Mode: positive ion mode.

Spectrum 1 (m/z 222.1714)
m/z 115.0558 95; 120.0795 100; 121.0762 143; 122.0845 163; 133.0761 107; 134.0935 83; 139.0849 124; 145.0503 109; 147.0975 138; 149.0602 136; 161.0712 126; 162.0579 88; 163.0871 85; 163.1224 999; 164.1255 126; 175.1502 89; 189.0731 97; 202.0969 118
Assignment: Ion formula probably C11H20N5+. This spectrum alone may not be enough to confirm it. Observed at 131 s.
Peak assignments: 163.1224 C10H15N2+ loss of CH5N3 | 133.0761 C8H9N2+ loss of C3H11N3 | 121.0762 C7H9N2+ loss of C4H11N3

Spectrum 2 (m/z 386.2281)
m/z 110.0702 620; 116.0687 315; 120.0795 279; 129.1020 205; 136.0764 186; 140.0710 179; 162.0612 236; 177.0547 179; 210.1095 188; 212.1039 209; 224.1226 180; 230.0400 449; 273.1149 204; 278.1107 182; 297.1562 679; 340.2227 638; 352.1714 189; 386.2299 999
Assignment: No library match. Formula: undetermined. Losses from the precursor: CH2O2 to 340.2227. Observed at 122 s.

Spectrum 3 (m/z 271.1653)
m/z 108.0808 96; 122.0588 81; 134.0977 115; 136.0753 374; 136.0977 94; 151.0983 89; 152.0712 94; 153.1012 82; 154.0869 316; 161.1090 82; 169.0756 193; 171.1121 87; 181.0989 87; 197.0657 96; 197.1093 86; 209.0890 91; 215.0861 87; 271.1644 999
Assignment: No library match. Tentative formulas, best first: C13H23N2O4+, score 0.12. Observed at 132 s.

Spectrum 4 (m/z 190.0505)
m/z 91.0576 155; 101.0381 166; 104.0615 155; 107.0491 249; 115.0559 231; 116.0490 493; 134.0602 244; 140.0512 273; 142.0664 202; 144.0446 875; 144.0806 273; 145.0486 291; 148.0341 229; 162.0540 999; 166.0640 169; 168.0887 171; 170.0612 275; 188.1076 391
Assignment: Likely formula C10H7NO3 ([M+H]+, ion C10H8NO3+). Some main peaks are unassigned, so the spectrum may be mixed. Observed at 113 s.

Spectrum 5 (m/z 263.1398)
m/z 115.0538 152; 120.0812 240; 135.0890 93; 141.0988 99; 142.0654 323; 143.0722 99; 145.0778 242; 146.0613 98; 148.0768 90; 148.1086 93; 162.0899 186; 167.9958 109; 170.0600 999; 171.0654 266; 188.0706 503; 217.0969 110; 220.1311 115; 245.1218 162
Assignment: Ion formula probably C14H19N2O3+. A better scan would help confirm this. Observed at 122 s.
Peak assignments: 217.0969 C12H13N2O2+ loss of C2H6O | 188.0706 C11H10NO2+ loss of C3H9NO | 170.0600 C11H8NO+ loss of C3H11NO2 | 148.0768 C9H10NO+ loss of C5H9NO2 | 146.0613 C9H8NO+ loss of C5H11NO2 | 145.0778 C9H9N2+ loss of C5H10O3 | 143.0722 C7H11O3+ loss of C7H8N2 | 142.0654 C10H8N+ loss of C4H11NO3 | 120.0812 C8H10N+ loss of C6H9NO3 | 115.0538 C9H7+ loss of C5H12N2O3

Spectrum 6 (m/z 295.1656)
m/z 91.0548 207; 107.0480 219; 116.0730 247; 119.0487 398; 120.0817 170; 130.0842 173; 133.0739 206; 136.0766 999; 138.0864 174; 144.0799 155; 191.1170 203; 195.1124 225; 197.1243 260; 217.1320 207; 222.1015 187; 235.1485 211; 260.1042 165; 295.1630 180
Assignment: Ion formula probably C15H23N2O4+. Likely class: Carboxylic acids and derivatives. Observed at 130 s.
Peak assignments: 195.1124 C10H15N2O2+ loss of C5H8O2 | 144.0799 C10H10N+ loss of C5H13NO4 | 136.0766 C8H10NO+ loss of C7H13NO3 | 120.0817 C8H10N+ loss of C7H13NO4 | 119.0487 C8H7O+ loss of C7H16N2O3 | 116.0730 C5H10NO2+ loss of C10H13NO2 | 107.0480 C7H7O+ loss of C8H16N2O3 | 91.0548 C7H7+

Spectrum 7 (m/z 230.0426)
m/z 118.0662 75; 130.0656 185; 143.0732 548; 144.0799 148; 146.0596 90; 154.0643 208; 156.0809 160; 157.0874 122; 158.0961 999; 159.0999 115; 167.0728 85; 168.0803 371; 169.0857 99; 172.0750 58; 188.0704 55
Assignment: Composition C10H9NNaO4+; not identified further. This ion alone may not settle the call. Some main peaks are unassigned, so the spectrum may be mixed. Observed at 127 s.

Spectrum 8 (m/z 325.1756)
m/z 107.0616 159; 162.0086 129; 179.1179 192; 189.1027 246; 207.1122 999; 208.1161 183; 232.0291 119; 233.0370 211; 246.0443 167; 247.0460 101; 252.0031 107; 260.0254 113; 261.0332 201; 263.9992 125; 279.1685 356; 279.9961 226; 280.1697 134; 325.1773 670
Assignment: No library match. Formula: undetermined. Losses from the precursor: CH2O2 to 279.1685, C6H10O4 to 179.1179. Observed at 125 s.

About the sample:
The study covers: Homo sapiens, Rattus norvegicus
Mass spectrometer: maXis
Preparation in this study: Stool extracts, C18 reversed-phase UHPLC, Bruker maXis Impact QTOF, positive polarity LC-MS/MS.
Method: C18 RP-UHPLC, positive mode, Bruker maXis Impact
Material: stool
Title: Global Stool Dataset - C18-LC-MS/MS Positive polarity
Keywords: Stool
MassIVE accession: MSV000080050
